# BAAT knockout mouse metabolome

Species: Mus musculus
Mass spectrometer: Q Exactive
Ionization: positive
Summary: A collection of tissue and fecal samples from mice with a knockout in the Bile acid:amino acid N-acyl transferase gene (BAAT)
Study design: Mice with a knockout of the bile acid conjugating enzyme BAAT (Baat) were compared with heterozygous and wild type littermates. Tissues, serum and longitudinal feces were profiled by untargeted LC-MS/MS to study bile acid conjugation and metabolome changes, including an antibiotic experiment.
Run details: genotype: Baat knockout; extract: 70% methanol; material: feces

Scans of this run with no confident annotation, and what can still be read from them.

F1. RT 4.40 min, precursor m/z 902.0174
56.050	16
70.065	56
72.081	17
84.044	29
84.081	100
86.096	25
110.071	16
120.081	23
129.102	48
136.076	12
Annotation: By mass alone: 136.076 C8H10NO+, 110.071 C5H8N3+, 86.096 C5H12N+, 84.081 C5H10N+, 84.044 C4H6NO+, 72.081 C4H10N+, 70.065 C4H8N+, 56.050 C3H6N+. Commonly read as 110.071 (histidine immonium), 86.096 (leucine or isoleucine immonium), 84.081 (lysine or pipecolate immonium), though other structures fit. Formula: undetermined. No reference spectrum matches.

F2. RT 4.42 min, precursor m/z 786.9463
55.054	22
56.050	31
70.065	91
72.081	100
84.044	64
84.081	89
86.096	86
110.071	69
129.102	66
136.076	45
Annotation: By mass alone: 136.076 C8H10NO+, 110.071 C5H8N3+, 86.096 C5H12N+, 84.081 C5H10N+, 84.044 C4H6NO+, 72.081 C4H10N+, 70.065 C4H8N+, 56.050 C3H6N+, 55.054 C4H7+. Commonly read as 136.076 (tyrosine immonium), 110.071 (histidine immonium), 86.096 (leucine or isoleucine immonium), though other structures fit. Formula: undetermined. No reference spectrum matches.

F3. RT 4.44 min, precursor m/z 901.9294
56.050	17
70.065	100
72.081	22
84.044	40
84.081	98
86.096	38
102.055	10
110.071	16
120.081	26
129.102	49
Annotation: By mass alone: 110.071 C5H8N3+, 102.055 C4H8NO2+, 86.096 C5H12N+, 84.081 C5H10N+, 84.044 C4H6NO+, 72.081 C4H10N+, 70.065 C4H8N+, 56.050 C3H6N+. Commonly read as 110.071 (histidine immonium), 86.096 (leucine or isoleucine immonium), 84.081 (lysine or pipecolate immonium), though other structures fit. Formula: undetermined. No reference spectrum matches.

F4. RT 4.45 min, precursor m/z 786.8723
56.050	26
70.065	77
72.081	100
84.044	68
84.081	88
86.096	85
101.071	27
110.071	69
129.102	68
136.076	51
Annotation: By mass alone: 136.076 C8H10NO+, 110.071 C5H8N3+, 101.071 C4H9N2O+, 86.096 C5H12N+, 84.081 C5H10N+, 84.044 C4H6NO+, 72.081 C4H10N+, 70.065 C4H8N+, 56.050 C3H6N+. Commonly read as 136.076 (tyrosine immonium), 110.071 (histidine immonium), 86.096 (leucine or isoleucine immonium), though other structures fit. Formula: undetermined. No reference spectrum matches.

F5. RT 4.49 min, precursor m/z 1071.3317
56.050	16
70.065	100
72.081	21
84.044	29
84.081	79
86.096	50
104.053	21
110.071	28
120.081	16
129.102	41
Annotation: By mass alone: 110.071 C5H8N3+, 86.096 C5H12N+, 84.081 C5H10N+, 84.044 C4H6NO+, 72.081 C4H10N+, 70.065 C4H8N+, 56.050 C3H6N+. Commonly read as 110.071 (histidine immonium), 86.096 (leucine or isoleucine immonium), 84.081 (lysine or pipecolate immonium), though other structures fit. Formula: undetermined. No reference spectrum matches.

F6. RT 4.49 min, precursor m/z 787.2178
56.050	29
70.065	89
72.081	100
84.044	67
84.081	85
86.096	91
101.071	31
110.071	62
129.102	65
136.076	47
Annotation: By mass alone: 136.076 C8H10NO+, 110.071 C5H8N3+, 101.071 C4H9N2O+, 86.096 C5H12N+, 84.081 C5H10N+, 84.044 C4H6NO+, 72.081 C4H10N+, 70.065 C4H8N+, 56.050 C3H6N+. Commonly read as 136.076 (tyrosine immonium), 110.071 (histidine immonium), 86.096 (leucine or isoleucine immonium), though other structures fit. Formula: undetermined. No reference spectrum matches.

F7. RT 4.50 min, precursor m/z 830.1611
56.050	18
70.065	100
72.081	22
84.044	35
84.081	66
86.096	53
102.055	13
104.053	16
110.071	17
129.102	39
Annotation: By mass alone: 110.071 C5H8N3+, 102.055 C4H8NO2+, 86.096 C5H12N+, 84.081 C5H10N+, 84.044 C4H6NO+, 72.081 C4H10N+, 70.065 C4H8N+, 56.050 C3H6N+. Commonly read as 110.071 (histidine immonium), 86.096 (leucine or isoleucine immonium), 84.081 (lysine or pipecolate immonium), though other structures fit. Formula: undetermined. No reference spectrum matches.

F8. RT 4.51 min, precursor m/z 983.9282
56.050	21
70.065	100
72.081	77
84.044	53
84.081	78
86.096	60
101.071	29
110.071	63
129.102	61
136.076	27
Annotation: By mass alone: 136.076 C8H10NO+, 110.071 C5H8N3+, 101.071 C4H9N2O+, 86.096 C5H12N+, 84.081 C5H10N+, 84.044 C4H6NO+, 72.081 C4H10N+, 70.065 C4H8N+, 56.050 C3H6N+. Commonly read as 136.076 (tyrosine immonium), 110.071 (histidine immonium), 86.096 (leucine or isoleucine immonium), though other structures fit. Formula: undetermined. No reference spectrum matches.

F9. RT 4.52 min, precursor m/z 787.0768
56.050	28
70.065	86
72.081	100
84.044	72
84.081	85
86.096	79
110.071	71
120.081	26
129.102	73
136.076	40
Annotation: By mass alone: 136.076 C8H10NO+, 110.071 C5H8N3+, 86.096 C5H12N+, 84.081 C5H10N+, 84.044 C4H6NO+, 72.081 C4H10N+, 70.065 C4H8N+, 56.050 C3H6N+. Commonly read as 136.076 (tyrosine immonium), 110.071 (histidine immonium), 86.096 (leucine or isoleucine immonium), though other structures fit. Formula: undetermined. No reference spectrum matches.

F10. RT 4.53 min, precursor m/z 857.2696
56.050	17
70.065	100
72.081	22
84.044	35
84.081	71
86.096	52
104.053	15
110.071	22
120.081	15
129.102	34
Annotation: By mass alone: 110.071 C5H8N3+, 86.096 C5H12N+, 84.081 C5H10N+, 84.044 C4H6NO+, 72.081 C4H10N+, 70.065 C4H8N+, 56.050 C3H6N+. Commonly read as 110.071 (histidine immonium), 86.096 (leucine or isoleucine immonium), 84.081 (lysine or pipecolate immonium), though other structures fit. Formula: undetermined. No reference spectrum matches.

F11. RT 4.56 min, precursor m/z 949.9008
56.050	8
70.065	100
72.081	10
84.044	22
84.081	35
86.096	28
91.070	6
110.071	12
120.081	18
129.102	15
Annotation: By mass alone: 110.071 C5H8N3+, 86.096 C5H12N+, 84.081 C5H10N+, 84.044 C4H6NO+, 72.081 C4H10N+, 70.065 C4H8N+, 56.050 C3H6N+. Commonly read as 86.096 (leucine or isoleucine immonium), 84.081 (lysine or pipecolate immonium), 84.044 (glutamate or glutamine fragment), though other structures fit. Formula: undetermined. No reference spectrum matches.

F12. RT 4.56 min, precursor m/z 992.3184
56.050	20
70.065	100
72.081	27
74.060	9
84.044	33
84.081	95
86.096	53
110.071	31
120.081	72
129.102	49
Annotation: By mass alone: 110.071 C5H8N3+, 86.096 C5H12N+, 84.081 C5H10N+, 84.044 C4H6NO+, 74.060 C3H8NO+, 72.081 C4H10N+, 70.065 C4H8N+, 56.050 C3H6N+. Commonly read as 110.071 (histidine immonium), 86.096 (leucine or isoleucine immonium), 84.081 (lysine or pipecolate immonium), though other structures fit. Formula: undetermined. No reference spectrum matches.

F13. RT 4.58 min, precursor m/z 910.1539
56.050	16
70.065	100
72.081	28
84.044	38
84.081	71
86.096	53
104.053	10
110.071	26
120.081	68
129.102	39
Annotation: By mass alone: 110.071 C5H8N3+, 86.096 C5H12N+, 84.081 C5H10N+, 84.044 C4H6NO+, 72.081 C4H10N+, 70.065 C4H8N+, 56.050 C3H6N+. Commonly read as 110.071 (histidine immonium), 86.096 (leucine or isoleucine immonium), 84.081 (lysine or pipecolate immonium), though other structures fit. Formula: undetermined. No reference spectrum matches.

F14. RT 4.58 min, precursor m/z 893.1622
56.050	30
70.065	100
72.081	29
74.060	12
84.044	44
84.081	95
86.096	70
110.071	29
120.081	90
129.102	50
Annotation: By mass alone: 110.071 C5H8N3+, 86.096 C5H12N+, 84.081 C5H10N+, 84.044 C4H6NO+, 74.060 C3H8NO+, 72.081 C4H10N+, 70.065 C4H8N+, 56.050 C3H6N+. Commonly read as 110.071 (histidine immonium), 86.096 (leucine or isoleucine immonium), 84.081 (lysine or pipecolate immonium), though other structures fit. Formula: undetermined. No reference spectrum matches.

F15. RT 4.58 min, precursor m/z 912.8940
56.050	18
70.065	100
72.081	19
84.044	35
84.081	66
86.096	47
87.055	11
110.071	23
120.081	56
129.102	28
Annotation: By mass alone: 110.071 C5H8N3+, 87.055 C3H7N2O+, 86.096 C5H12N+, 84.081 C5H10N+, 84.044 C4H6NO+, 72.081 C4H10N+, 70.065 C4H8N+, 56.050 C3H6N+. Commonly read as 110.071 (histidine immonium), 86.096 (leucine or isoleucine immonium), 84.081 (lysine or pipecolate immonium), though other structures fit. Formula: undetermined. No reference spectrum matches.
